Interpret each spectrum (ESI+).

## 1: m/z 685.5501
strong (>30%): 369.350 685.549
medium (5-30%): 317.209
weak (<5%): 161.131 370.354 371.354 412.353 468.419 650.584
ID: Tentatively CCCc1oc(CCCCCCCCC(=O)OC2CCC3(C)C(=CCC4C3CCC3(C)C(C(C)CCCC(C)C)CCC43)C2)c(C)c1C or a related isomer (C45H74O3, [M+Na]+). Another ion of the same compound would help confirm this. Retention 9.2 min.

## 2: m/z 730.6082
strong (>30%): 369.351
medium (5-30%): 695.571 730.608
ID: Probably CE 22:6;O, C49H76O3, as [M+NH4]+. Retention 9.2 min.
Peak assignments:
369.351: C27H45+
695.571: C49H75O2+ loss of H2O + NH3
730.608: C49H80NO3+ (precursor)

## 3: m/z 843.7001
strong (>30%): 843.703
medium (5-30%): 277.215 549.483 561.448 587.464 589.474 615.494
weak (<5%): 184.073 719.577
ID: Ion formula C53H95O7+; adduct and structure open. Another ion of the same compound would help confirm this. Retention 9.2 min.
Peak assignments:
277.215: C18H29O2+
561.448: C35H61O5+
587.464: C37H63O5+
615.494: C39H67O5+
719.577: C44H79O7+ loss of C9H16
843.703: C53H95O7+ (precursor)

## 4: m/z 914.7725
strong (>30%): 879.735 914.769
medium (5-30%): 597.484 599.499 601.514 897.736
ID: Ion formula C57H104NO7+; adduct and structure open. Retention 9.2 min.

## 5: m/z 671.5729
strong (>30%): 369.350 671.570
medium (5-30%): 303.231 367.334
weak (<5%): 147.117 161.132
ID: Candidate ion formulas, none certain: C47H75O2+ (score 0.52, explains 100%); C40H79O7+ (score 0.09, explains 100%). If right, neutral C47H74O2, [M+H]+. If C47H75O2+: peaks explained: 369.350 C27H45+, 367.334 C27H43+, 303.231 C20H31O2+, 161.132 C12H17+, 147.117 C11H15+. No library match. Retention 9.2 min.

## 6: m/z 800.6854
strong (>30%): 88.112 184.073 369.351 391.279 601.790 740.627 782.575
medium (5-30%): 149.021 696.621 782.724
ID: By mass alone: 88.112 C5H14N+. No confident formula. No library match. Retention 9.2 min.

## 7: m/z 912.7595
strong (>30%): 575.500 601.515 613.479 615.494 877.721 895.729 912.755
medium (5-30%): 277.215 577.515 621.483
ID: No confident formula. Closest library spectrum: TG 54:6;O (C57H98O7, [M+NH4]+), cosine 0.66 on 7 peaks; too weak to name it. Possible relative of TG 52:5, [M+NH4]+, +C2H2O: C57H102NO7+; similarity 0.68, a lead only. Retention 9.2 min.

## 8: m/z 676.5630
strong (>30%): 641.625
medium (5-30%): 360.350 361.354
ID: Ion formula C43H75NNaO3+; adduct and structure open. Another ion of the same compound would help confirm this. Much of the strong signal is not assigned to this ion. Retention 9.3 min.

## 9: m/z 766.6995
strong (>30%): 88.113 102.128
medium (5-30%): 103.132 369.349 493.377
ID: By mass alone: 102.128 C6H16N+, 88.113 C5H14N+. No confident formula. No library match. Retention 9.4 min.

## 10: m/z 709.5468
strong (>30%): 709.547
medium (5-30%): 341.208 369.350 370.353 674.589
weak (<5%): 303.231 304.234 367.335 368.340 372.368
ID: Ion formula C47H74NaO3+; adduct and structure open. Another ion of the same compound would help confirm this. Retention 9.4 min.

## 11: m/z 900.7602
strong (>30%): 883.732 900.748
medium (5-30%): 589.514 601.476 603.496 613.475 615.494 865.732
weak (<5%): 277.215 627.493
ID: Tentative composition C54H103NNaO7+. Another ion of the same compound would help confirm this. Retention 9.4 min.
Peak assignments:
601.476: C36H66NaO5+
615.494: C37H68NaO5+
627.493: C38H68NaO5+
883.732: C54H100NaO7+ loss of NH3

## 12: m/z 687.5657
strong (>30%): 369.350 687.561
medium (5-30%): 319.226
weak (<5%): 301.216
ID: Candidate ion formulas, none certain: C40H80O6P+ (score 0.60, explains 100%); C47H75O3+ (score 0.31, explains 97%). If right, neutral C40H79O6P, [M+H]+. If C40H80O6P+: fragment formulas: 369.350 C27H45+, 319.226 C20H31O3+, 301.216 C20H29O2+. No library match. Retention 9.5 min.

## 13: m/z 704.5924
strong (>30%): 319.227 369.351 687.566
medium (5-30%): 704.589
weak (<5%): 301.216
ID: Probably CE 20:5;O, C47H74O3, as [M+NH4]+. Retention 9.5 min.
Peak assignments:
301.216: C20H29O2+
319.227: C20H31O3+
369.351: C27H45+
687.566: C47H75O3+ loss of NH3

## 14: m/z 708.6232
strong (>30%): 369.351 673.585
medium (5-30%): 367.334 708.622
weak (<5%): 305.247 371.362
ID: Tentatively CCCc1oc(CCCCCCCCCCC(=O)OC2CCC3(C)C(=CCC4C3CCC3(C)C(C(C)CCCC(C)C)CCC43)C2)c(C)c1C or a related isomer (C47H78O3, [M+NH4]+). Retention 9.5 min.
Peak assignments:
305.247: C20H33O2+
367.334: C27H43+
369.351: C27H45+
708.622: C47H82NO3+ (precursor)

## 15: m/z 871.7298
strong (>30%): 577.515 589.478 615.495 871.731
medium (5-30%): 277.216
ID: Tentative composition C55H99O7+. Retention 9.5 min.
Peak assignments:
277.216: C18H29O2+
577.515: C37H69O4+
589.478: C37H65O5+
615.495: C39H67O5+
871.731: C55H99O7+ (precursor)

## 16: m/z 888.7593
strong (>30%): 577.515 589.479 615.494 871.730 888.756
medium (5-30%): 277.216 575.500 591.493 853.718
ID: Ion formula C55H102NO7+; adduct and structure open. Likely class: Glycerolipids. Retention 9.5 min.
Peak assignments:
277.216: C18H29O2+
575.500: C37H67O4+
577.515: C37H69O4+
589.479: C37H65O5+
615.494: C39H67O5+
888.756: C55H102NO7+ (precursor)

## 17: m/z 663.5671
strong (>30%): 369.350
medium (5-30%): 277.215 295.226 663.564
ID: C45H75O3+; most likely C45H74O3 as [M+H]+. No structure assigned. Likely class: Steroids and steroid derivatives. Retention 9.5 min.
Peak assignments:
277.215: C18H29O2+
295.226: C18H31O3+
369.350: C27H45+
663.564: C45H75O3+ (precursor)
Ranked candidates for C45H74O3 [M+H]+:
CCCCCc1oc(CCCCCCC(=O)OC2CCC3(C)C(=CCC4C3CCC3(C)C(C(C)CCCC(C)C)CCC43)C2)c(C)c1C: 14%
none of these: 86%

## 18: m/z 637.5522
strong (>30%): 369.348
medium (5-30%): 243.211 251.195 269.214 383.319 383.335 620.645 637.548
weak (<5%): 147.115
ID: Tentative composition C43H73O3+. Another ion of the same compound would help confirm this. Much of the strong signal is not assigned to this ion. Retention 9.5 min.

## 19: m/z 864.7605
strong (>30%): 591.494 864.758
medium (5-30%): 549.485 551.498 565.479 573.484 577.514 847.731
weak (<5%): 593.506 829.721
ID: Tentative composition C53H102NO7+. Retention 9.6 min.
Peak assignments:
549.485: C35H65O4+
565.479: C35H65O5+
577.514: C37H69O4+
591.494: C37H67O5+
864.758: C53H102NO7+ (precursor)

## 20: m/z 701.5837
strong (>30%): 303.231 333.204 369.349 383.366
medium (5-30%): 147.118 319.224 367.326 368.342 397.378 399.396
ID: By mass alone: 147.118 C11H15+. No confident formula. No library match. Retention 9.6 min.

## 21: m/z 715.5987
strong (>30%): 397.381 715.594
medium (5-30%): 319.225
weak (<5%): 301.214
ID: C47H80NaO3+; most likely C47H80O3 as [M+Na]+. No structure assigned. Likely class: Steroids and steroid derivatives. Another ion of the same compound would help confirm this. Retention 9.6 min.

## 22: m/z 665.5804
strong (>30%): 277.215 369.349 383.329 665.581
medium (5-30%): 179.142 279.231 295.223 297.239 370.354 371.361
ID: Probably CE 18:2;O, C45H76O3, as [M+H]+. Retention 9.7 min.
Peak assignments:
179.142: C12H19O+
277.215: C18H29O2+
279.231: C18H31O2+
369.349: C27H45+
383.329: C27H43O+
665.581: C45H77O3+ (precursor)

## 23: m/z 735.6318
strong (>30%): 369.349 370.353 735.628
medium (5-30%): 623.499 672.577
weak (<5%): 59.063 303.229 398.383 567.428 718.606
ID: Neutral losses: NH3 to 718.606. Candidate ion formulas, none certain: C43H83N4O5+ (score 0.15, explains 81%). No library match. Retention 9.7 min.

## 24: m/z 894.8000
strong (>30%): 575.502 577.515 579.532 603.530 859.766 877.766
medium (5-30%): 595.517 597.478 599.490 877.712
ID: Tentative composition C55H108NO7+. Retention 9.7 min.

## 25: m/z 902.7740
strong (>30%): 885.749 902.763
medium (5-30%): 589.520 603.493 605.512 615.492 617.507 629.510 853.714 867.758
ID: Tentative composition C56H104NO7+. Retention 9.7 min.
Peak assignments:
589.520: C38H69O4+
605.512: C38H69O5+
629.510: C40H69O5+
885.749: C56H101O7+ loss of NH3

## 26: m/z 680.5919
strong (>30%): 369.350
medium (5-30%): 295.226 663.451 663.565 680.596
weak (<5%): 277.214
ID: Tentatively CCCc1oc(CCCCCCCCC(=O)OC2CCC3(C)C(=CCC4C3CCC3(C)C(C(C)CCCC(C)C)CCC43)C2)c(C)c1C or a related isomer (C45H74O3, [M+NH4]+). Retention 9.7 min.
Peak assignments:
295.226: C18H31O3+
369.350: C27H45+
680.596: C45H78NO3+ (precursor)
Ranked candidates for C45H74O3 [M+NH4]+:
CCCCCc1oc(CCCCCCC(=O)OC2CCC3(C)C(=CCC4C3CCC3(C)C(C(C)CCCC(C)C)CCC43)C2)c(C)c1C: 14%
CCCc1oc(CCCCCCCCC(=O)OC2CCC3(C)C(=CCC4C3CCC3(C)C(C(C)CCCC(C)C)CCC43)C2)c(C)c1C: 10%
none of these: 76%

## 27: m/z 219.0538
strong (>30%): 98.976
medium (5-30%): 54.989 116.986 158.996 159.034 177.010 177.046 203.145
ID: Likely metal adduct ion. Retention 9.7 min.

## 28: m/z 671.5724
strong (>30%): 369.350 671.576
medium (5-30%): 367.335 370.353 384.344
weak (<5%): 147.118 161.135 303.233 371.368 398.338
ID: Probably CE 20:5, C47H74O2, as [M+H]+. Retention 9.8 min.
Peak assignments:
147.118: C11H15+
303.233: C20H31O2+
367.335: C27H43+
369.350: C27H45+
371.368: C27H47+
671.576: C47H75O2+ (precursor)

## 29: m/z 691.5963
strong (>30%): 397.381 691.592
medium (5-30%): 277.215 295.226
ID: Candidate ion formulas, none certain: C45H80NaO3+ (score 0.08, explains 88%). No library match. Retention 9.8 min.

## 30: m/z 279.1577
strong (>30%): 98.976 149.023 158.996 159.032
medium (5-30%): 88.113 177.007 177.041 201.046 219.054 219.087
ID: Likely calcium adduct ion: CaC10H27N2O4+. Retention 9.8 min.

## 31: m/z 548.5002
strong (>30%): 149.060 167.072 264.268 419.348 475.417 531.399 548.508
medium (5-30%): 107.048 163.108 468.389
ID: Ion formula C35H66NO3+; adduct and structure open. A better scan would help confirm this. Retention 9.8 min.

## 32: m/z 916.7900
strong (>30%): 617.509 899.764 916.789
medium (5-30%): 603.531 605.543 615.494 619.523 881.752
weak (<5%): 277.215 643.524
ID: Tentative composition C57H106NO7+. Retention 9.8 min.
Peak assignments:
277.215: C18H29O2+
603.531: C39H71O4+
615.494: C39H67O5+
617.509: C39H69O5+
881.752: C57H101O6+ loss of H2O + NH3
899.764: C57H103O7+ loss of NH3
916.789: C57H106NO7+ (precursor)

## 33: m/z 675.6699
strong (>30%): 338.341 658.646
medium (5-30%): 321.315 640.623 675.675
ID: Neutral losses: NH3 to 658.646. Candidate ion formulas, none certain: C44H87N2O2+ (score 0.85, explains 100%). If C44H87N2O2+: fragment formulas: 658.646 C44H84NO2+, 338.341 C22H44NO+, 321.315 C22H41O+. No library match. Retention 9.8 min.

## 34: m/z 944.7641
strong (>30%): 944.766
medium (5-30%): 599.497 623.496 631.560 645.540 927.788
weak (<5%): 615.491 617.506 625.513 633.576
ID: Tentative composition C61H102NO6+. A better scan would help confirm this. Retention 10.0 min.

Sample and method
Sample origin: Rattus norvegicus
Material: plasma
Method: reversed phase LC-QTOF
Time: 52 weeks of diet
Genotype: low capacity runner
Treatment: ad libitum feeding
Feeding state: Fed
Data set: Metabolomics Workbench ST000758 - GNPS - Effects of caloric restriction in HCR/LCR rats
Tags: Metabolomics Workbench, ST000758, MS analysis
MassIVE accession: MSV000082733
